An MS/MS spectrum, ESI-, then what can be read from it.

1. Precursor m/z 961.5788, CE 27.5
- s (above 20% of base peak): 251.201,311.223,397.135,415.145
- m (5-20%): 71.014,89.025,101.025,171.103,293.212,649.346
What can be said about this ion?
Small ions: 171.103 C9H15O3-, 101.025 C4H5O3-, 89.025 C3H5O3-, 71.014 C3H3O2-. Possible markers: 89.025 (lactate).

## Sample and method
Species named by the depositors: Coriandrum sativum
Acquired on: Q Exactive
Title: Reference metabolome of Coriandrum sativum, several tissues, redundant spectra removed
